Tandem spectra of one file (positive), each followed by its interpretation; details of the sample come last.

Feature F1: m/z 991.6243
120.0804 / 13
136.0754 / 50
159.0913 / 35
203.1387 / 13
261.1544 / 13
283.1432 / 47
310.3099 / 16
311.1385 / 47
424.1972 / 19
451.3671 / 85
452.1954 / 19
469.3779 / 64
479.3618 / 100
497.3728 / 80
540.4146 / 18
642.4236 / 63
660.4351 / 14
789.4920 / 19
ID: Small ions: 159.0913 C10H11N2+, 136.0754 C8H10NO+, 120.0804 C8H10N+. It comes off at 833 s.

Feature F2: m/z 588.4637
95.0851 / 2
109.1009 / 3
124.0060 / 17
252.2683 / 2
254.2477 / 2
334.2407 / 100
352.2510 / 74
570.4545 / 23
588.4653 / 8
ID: Tentatively CCCCCCC=CCCCCCCCC(=O)NC(CS(=O)(=O)O)C(O)CCCCCCCCCCCCCC or a related isomer (C33H65NO5S, [M+H]+). Class: Fatty Acyls. Confidence 0.59. It comes off at 833 s.
Assigned peaks: 588.4653 = precursor | 570.4545 = C33H64NO4S+ (loss of H2O) | 352.2510 = C17H38NO4S+ | 334.2407 = C17H36NO3S+ | 124.0060 = C2H6NO3S+
Possible structures for C33H65NO5S [M+H]+ (probability): CCCCCCC=CCCCCCCCC(=O)NC(CS(=O)(=O)O)C(O)CCCCCCCCCCCCCC, p=59% | something else, p=41%

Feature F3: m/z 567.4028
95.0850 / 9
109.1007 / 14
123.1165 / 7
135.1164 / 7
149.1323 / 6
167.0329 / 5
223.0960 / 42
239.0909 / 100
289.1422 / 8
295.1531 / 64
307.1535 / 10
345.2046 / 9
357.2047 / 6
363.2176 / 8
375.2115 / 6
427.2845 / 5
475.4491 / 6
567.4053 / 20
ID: Tentatively Furoadhyperforin B, CCC(C)C(=O)C12C(=O)C3=C(OC(C(C)(C)O)C3)C(CC=C(C)C)(CC(CC=C(C)C)C1(C)CCC=C(C)C)C2=O or a related isomer (C36H54O5, [M+H]+). Class: Prenol lipids. Confidence 0.52. It comes off at 834 s.
Assigned peaks: 567.4053 = precursor | 427.2845 = C27H39O4+ | 357.2047 = C22H29O4+ | 345.2046 = C21H29O4+ | 307.1535 = C17H23O5+ | 295.1531 = C16H23O5+ | 289.1422 = C17H21O4+ | 239.0909 = C12H15O5+ | 223.0960 = C12H15O4+ | 167.0329 = C8H7O4+ | 149.1323 = C11H17+ | 135.1164 = C10H15+ | 123.1165 = C9H15+ | 109.1007 = C8H13+ | 95.0850 = C7H11+

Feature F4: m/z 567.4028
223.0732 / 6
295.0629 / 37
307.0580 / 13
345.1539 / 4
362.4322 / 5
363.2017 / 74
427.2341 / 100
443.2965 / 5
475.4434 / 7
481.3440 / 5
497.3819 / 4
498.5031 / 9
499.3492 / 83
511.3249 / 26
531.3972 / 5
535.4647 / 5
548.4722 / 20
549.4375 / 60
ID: Ion formula C36H55O5+; adduct and structure open. This scan alone may not settle the call. Some main peaks are unassigned, so the spectrum may be mixed. It comes off at 835 s.

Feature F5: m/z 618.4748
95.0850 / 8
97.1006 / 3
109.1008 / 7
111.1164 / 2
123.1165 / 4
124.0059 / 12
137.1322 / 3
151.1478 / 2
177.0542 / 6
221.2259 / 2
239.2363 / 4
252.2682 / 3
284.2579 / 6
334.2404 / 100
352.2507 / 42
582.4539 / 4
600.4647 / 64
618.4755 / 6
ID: Tentatively CCCCCCCCCCCC=CCCCCCCC(O)C(=O)NC(CS(=O)(=O)O)C(O)CCCCCCCCCC or a related isomer (C34H67NO6S, [M+H]+). Class: Fatty Acyls. Confidence 0.52. It comes off at 835 s.
Assigned peaks: 618.4755 = precursor | 600.4647 = C34H66NO5S+ (loss of H2O) | 582.4539 = C34H64NO4S+ (loss of 2 H2O) | 352.2507 = C17H38NO4S+ | 334.2404 = C17H36NO3S+ | 284.2579 = C17H34NO2+ | 177.0542 = C10H9O3+ | 124.0059 = C2H6NO3S+ | 123.1165 = C9H15+ | 109.1008 = C8H13+ | 95.0850 = C7H11+

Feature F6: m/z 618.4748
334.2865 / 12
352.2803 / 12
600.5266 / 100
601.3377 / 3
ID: Ion formula C34H68NO6S+; adduct and structure open. This scan alone may not settle the call. Some main peaks are unassigned, so the spectrum may be mixed. It comes off at 835 s.

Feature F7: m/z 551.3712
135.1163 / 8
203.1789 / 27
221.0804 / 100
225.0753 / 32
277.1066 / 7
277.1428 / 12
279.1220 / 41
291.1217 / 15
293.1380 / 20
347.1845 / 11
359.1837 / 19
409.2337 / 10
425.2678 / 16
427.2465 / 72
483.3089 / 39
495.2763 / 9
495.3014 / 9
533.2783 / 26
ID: Ion formula probably C35H51O5+. Confidence 0.72. It comes off at 836 s.
Assigned peaks: 483.3089 = C30H43O5+ (loss of C5H8) | 427.2465 = C26H35O5+ | 425.2678 = C27H37O4+ | 359.1837 = C21H27O5+ | 347.1845 = C20H27O5+ | 293.1380 = C16H21O5+ | 291.1217 = C16H19O5+ | 279.1220 = C15H19O5+ | 277.1428 = C16H21O4+ | 277.1066 = C15H17O5+ | 225.0753 = C11H13O5+ | 221.0804 = C12H13O4+ | 203.1789 = C15H23+ | 135.1163 = C10H15+
Possible structures for C35H50O5 [M+H]+ (probability): CC(C)=CCCC1(C)C(CC=C(C)C)CC2(CC=C(C)C)C(=O)C1(C(=O)C(C)C)C(=O)C1=C2OC(C)(C)C2OC12 (in silico), p=6% | CC(C)=CCCC(C)=CCC12CC3C(C4OC4(C)C)C(CC=C(C)C)(C1=O)C(=O)C(C(=O)C(C)C)(C2=O)C3(C)C, p=4% | something else, p=90%

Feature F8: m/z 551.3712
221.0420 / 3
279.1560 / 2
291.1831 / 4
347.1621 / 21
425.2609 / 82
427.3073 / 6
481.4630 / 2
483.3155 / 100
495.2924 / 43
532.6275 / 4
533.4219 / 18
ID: Ion formula probably C35H51O5+. This scan alone may not settle the call. Some main peaks are unassigned, so the spectrum may be mixed. It comes off at 837 s.

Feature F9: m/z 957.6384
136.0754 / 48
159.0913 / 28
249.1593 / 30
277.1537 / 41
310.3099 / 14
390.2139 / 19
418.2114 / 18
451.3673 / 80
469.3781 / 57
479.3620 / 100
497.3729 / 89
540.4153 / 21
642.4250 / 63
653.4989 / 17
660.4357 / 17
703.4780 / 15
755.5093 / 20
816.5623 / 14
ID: Small ions: 159.0913 C10H11N2+, 136.0754 C8H10NO+. It comes off at 837 s.

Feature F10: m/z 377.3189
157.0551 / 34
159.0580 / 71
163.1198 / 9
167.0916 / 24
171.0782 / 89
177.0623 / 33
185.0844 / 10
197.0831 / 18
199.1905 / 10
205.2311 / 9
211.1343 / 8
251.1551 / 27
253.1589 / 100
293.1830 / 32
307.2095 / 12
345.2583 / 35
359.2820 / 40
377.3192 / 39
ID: Ion formula C28H41+; adduct and structure open. This scan alone may not settle the call. Some main peaks are unassigned, so the spectrum may be mixed. It comes off at 837 s.

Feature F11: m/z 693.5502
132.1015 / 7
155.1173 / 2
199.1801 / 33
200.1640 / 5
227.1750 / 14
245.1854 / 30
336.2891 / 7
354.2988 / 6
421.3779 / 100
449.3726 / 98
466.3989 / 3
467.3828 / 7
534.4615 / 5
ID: Small ions: 132.1015 C6H14NO2+. Ranked ion formulas (unconfirmed): C37H78N2O7P+, score 0.29. It comes off at 838 s.

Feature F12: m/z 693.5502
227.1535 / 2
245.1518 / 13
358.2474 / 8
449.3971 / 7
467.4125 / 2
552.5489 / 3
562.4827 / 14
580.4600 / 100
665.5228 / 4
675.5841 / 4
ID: Ranked ion formulas (unconfirmed): C37H78N2O7P+, score 0.19. It comes off at 839 s.

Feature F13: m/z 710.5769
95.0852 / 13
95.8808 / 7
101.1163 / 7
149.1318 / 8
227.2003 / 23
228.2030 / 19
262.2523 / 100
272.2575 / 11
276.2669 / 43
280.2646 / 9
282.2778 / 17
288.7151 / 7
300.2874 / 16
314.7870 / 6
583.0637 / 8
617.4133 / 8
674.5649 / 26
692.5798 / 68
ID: Small ions: 149.1318 C11H17+, 95.0852 C7H11+. It comes off at 841 s.

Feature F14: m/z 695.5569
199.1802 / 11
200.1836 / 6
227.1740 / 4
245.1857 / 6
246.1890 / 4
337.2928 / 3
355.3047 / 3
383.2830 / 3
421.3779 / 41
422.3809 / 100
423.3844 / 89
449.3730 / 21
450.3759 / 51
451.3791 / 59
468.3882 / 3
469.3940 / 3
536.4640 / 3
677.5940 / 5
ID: Likely inorganic or metal-containing ion. This scan alone may not settle the call. Confidence 0.76. It comes off at 841 s.

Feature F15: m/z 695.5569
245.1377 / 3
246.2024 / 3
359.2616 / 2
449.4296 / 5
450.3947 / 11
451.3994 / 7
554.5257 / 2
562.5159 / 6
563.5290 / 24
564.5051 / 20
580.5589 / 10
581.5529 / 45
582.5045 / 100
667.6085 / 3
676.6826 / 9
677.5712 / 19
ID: Likely inorganic or metal-containing ion. Confidence 0.65. It comes off at 841 s.

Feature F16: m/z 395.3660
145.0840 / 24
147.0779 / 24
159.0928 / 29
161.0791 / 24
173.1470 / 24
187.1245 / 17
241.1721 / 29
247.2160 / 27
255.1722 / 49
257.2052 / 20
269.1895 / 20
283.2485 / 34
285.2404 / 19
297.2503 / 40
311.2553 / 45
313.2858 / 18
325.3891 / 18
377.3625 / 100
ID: Ion formula probably C29H47+. This scan alone may not settle the call. Some main peaks are unassigned, so the spectrum may be mixed. It comes off at 843 s.

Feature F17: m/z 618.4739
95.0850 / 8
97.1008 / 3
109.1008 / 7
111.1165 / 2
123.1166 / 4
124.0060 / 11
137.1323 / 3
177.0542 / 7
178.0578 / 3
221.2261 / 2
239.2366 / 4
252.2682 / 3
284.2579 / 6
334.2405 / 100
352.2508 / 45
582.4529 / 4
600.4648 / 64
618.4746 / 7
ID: Tentatively CCCCCCCCCCCC=CCCCCCCC(O)C(=O)NC(CS(=O)(=O)O)C(O)CCCCCCCCCC or a related isomer (C34H67NO6S, [M+H]+). Class: Fatty Acyls. Confidence 0.52. It comes off at 844 s.
Assigned peaks: 618.4746 = precursor | 600.4648 = C34H66NO5S+ (loss of H2O) | 582.4529 = C34H64NO4S+ (loss of 2 H2O) | 352.2508 = C17H38NO4S+ | 334.2405 = C17H36NO3S+ | 284.2579 = C17H34NO2+ | 177.0542 = C10H9O3+ | 124.0060 = C2H6NO3S+ | 123.1166 = C9H15+ | 109.1008 = C8H13+ | 95.0850 = C7H11+

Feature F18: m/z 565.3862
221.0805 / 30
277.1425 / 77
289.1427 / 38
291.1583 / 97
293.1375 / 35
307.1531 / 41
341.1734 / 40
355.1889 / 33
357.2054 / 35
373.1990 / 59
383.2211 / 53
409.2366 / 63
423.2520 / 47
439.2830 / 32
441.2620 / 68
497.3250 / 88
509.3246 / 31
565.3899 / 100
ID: C36H53O5+; most likely C36H52O5 as [M+H]+. No structure assigned. Class: Prenol lipids. Confidence 0.83. It comes off at 845 s.
Assigned peaks: 565.3899 = precursor | 509.3246 = C32H45O5+ (loss of C4H8) | 497.3250 = C31H45O5+ (loss of C5H8) | 441.2620 = C27H37O5+ | 439.2830 = C28H39O4+ | 423.2520 = C27H35O4+ | 409.2366 = C26H33O4+ | 383.2211 = C24H31O4+ | 373.1990 = C22H29O5+ | 357.2054 = C22H29O4+ | 355.1889 = C22H27O4+ | 341.1734 = C21H25O4+ | 307.1531 = C17H23O5+ | 293.1375 = C16H21O5+ | 291.1583 = C17H23O4+ | 289.1427 = C17H21O4+ | 277.1425 = C16H21O4+ | 221.0805 = C12H13O4+

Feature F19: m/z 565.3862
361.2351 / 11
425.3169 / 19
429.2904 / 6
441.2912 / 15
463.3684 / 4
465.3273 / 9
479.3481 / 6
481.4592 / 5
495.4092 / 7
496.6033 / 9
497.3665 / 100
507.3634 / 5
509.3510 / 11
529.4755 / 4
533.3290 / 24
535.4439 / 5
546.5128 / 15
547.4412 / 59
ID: Ion formula C36H53O5+; adduct and structure open. This scan alone may not settle the call. It comes off at 845 s.

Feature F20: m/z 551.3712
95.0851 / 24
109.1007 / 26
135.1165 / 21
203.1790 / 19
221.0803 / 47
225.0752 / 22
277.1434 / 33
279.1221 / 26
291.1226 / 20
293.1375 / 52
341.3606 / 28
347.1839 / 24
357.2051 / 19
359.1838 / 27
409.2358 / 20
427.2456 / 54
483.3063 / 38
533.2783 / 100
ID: Ion formula probably C35H51O5+. Class: Prenol lipids. Confidence 0.72. It comes off at 846 s.
Assigned peaks: 427.2456 = C26H35O5+ | 409.2358 = C26H33O4+ | 359.1838 = C21H27O5+ | 357.2051 = C22H29O4+ | 347.1839 = C20H27O5+ | 293.1375 = C16H21O5+ | 291.1226 = C16H19O5+ | 279.1221 = C15H19O5+ | 277.1434 = C16H21O4+ | 225.0752 = C11H13O5+ | 221.0803 = C12H13O4+ | 203.1790 = C15H23+ | 135.1165 = C10H15+ | 109.1007 = C8H13+ | 95.0851 = C7H11+
Possible structures for C35H50O5 [M+H]+ (probability): CC(C)=CCCC1(C)C(CC=C(C)C)CC2(CC=C(C)C)C(=O)C1(C(=O)C(C)C)C(=O)C1=C2OC(C)(C)C2OC12 (in silico), p=6% | CC(C)=CCCC(C)=CCC12CC3C(C4OC4(C)C)C(CC=C(C)C)(C1=O)C(=O)C(C(=O)C(C)C)(C2=O)C3(C)C, p=4% | something else, p=90%

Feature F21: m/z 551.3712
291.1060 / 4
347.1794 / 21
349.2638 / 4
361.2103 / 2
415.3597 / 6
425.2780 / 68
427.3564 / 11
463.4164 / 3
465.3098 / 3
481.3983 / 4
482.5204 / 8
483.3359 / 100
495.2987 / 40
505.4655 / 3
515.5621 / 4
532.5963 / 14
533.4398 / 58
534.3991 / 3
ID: Ion formula probably C35H51O5+. This scan alone may not settle the call. Some main peaks are unassigned, so the spectrum may be mixed. It comes off at 847 s.

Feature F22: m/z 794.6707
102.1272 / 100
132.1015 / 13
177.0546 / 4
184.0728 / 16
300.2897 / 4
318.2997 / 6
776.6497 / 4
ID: Small ions: 132.1015 C6H14NO2+, 102.1272 C6H16N+. It comes off at 847 s.

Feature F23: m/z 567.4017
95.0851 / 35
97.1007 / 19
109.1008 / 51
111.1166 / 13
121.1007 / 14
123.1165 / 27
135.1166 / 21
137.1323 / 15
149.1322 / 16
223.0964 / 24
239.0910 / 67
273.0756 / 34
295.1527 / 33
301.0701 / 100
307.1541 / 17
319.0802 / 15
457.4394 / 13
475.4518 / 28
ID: Ion formula C36H55O5+; adduct and structure open. Class: Prenol lipids. This scan alone may not settle the call. Confidence 0.90. It comes off at 847 s.
Assigned peaks: 307.1541 = C17H23O5+ | 295.1527 = C16H23O5+ | 273.0756 = C15H13O5+ | 239.0910 = C12H15O5+ | 223.0964 = C12H15O4+ | 149.1322 = C11H17+ | 137.1323 = C10H17+ | 135.1166 = C10H15+ | 123.1165 = C9H15+ | 121.1007 = C9H13+ | 111.1166 = C8H15+ | 109.1008 = C8H13+ | 97.1007 = C7H13+ | 95.0851 = C7H11+

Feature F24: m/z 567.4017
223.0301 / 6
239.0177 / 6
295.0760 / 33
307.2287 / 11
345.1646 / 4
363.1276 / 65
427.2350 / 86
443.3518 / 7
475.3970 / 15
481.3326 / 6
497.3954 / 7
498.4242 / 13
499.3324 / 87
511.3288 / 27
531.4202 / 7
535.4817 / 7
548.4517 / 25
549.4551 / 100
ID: Ion formula probably C36H55O5+. This scan alone may not settle the call. Some main peaks are unassigned, so the spectrum may be mixed. It comes off at 847 s.

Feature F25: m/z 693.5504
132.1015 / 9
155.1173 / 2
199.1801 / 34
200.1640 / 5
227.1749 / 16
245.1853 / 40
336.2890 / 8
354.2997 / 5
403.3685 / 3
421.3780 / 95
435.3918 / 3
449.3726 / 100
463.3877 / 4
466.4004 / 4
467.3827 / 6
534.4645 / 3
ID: Small ions: 132.1015 C6H14NO2+. Ranked ion formulas (unconfirmed): C37H78N2O7P+, score 0.19. It comes off at 848 s.

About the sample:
Source given for the study: soil microbial community
Acquired on: LTQ Orbitrap Velos Pro
Preparation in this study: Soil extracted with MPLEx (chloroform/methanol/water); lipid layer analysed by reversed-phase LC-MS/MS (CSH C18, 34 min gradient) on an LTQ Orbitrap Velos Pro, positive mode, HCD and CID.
Material: arid grassland soil
Time: 90 min after wet-up
Method: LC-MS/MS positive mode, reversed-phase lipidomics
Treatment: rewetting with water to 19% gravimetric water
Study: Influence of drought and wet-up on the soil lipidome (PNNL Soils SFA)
